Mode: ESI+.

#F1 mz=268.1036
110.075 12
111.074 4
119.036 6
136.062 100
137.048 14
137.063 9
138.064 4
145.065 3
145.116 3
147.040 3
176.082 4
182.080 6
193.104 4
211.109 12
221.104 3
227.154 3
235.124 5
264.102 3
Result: Precursor loses C5H8O4 to 136.062. Likely formula C10H13N5O4 ([M+H]+, ion C10H14N5O4+). A better scan would help confirm this. Confidence 0.84. tR 1.4 min.
Chance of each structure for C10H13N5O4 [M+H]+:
- Adenosine, Nc1ncnc2c1ncn2C1OC(CO)C(O)C1O (0.23)
- 2-(hydroxymethyl)-5-(2-imino-1H-purin-9-yl)oxolane-3,4-diol, N=c1nc2c(c[nH]1)ncn2C1OC(CO)C(O)C1O (0.03)
- 2-(6-aminopurin-9-yl)oxane-3,4,5-triol, Nc1ncnc2c1ncn2C1OCC(O)C(O)C1O (0.03)
- not listed (0.71)

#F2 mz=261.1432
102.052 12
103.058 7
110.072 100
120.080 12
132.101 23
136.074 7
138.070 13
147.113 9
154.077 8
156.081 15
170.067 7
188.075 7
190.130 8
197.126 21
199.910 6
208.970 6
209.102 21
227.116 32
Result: Precursor loses C5H7NO3 to 132.101. Likely formula C11H20N2O5 ([M+H]+, ion C11H21N2O5+). Class: Carboxylic acids and derivatives. A better scan would help confirm this. Confidence 0.74. tR 2.7 min.

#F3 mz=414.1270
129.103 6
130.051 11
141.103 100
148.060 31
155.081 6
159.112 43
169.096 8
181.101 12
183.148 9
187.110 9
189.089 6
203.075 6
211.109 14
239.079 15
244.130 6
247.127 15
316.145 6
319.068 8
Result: Assigned ions: 159.112 C7H15N2O2+, 148.060 C5H10NO4+, 141.103 C7H13N2O+. Likely formula C13H24N3O10P ([M+H]+, ion C13H25N3O10P+). Confidence 0.88. tR 2.9 min.
Chance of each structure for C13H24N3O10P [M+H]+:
- CC(C)C(NC(=O)C(N)COP(=O)(O)O)C(=O)NC(CCC(=O)O)C(=O)O (in silico) (0.19)
- not listed (0.81)

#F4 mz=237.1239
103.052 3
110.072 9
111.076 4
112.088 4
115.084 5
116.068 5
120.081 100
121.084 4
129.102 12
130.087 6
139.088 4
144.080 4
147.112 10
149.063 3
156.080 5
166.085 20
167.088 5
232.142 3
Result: Main product ions: 156.080 C11H10N+, 130.087 C6H12NO2+, 129.102 C6H13N2O+, 120.081 C8H10N+. Likely formula C12H16N2O3 ([M+H]+, ion C12H17N2O3+). Class: Carboxylic acids and derivatives. Confidence 0.83. tR 3.6 min.
Chance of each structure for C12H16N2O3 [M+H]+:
- beta-Ala-Phe, NCCC(=O)NC(Cc1ccccc1)C(=O)O (0.20)
- Ala-phe, CC(N)C(=O)NC(Cc1ccccc1)C(=O)O (0.18)
- not listed (0.62)

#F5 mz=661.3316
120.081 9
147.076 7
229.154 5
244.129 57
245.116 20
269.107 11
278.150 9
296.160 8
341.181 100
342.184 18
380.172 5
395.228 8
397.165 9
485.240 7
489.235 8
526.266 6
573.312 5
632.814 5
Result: Fragments with one fitting formula: 147.076 C5H11N2O3+, 120.081 C8H10N+. No confident formula. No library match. tR 4.5 min.

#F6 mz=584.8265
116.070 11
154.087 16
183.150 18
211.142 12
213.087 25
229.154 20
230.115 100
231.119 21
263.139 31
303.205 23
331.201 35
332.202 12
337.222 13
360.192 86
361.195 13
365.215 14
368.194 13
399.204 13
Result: No confident formula. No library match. tR 6.3 min.

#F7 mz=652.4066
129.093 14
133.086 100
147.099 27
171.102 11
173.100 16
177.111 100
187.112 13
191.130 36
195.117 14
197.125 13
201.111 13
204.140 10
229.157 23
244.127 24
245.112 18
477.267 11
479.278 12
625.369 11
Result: Tentative composition C35H58NO10+. The call may need more than this one scan. Confidence 0.61. tR 7.4 min.
Chance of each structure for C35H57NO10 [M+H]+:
- CC(=O)OC1CC(CO)CNC12OC1CC3C4CCC5CC(OC6OC(CO)C(O)C(O)C6O)CCC5(C)C4CCC3(C)C1C2C (in silico) (0.11)
- not listed (0.89)

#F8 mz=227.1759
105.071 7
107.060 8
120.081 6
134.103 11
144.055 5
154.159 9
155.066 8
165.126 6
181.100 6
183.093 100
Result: Fragments with one fitting formula: 154.159 C10H20N+. No confident formula. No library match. tR 9.1 min.

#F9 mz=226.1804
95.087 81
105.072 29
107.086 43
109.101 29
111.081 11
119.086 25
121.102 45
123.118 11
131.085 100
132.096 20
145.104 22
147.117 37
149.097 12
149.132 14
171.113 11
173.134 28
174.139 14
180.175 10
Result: Precursor loses CH2O2 to 180.175. Composition C13H24NO2+; not identified further. A better scan would help confirm this. Confidence 0.96. tR 10.3 min.

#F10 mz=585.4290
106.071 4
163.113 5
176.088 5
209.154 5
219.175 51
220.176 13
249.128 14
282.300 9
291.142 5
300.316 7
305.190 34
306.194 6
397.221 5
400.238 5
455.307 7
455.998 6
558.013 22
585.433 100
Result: Tentative composition C40H57O3+. Confidence 0.58. tR 10.8 min.

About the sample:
MS platform: maXis
Medium: BHI with XAD16
Run type: medium control
Method: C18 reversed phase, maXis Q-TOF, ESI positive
Extract: methanol-water (4:1)
Data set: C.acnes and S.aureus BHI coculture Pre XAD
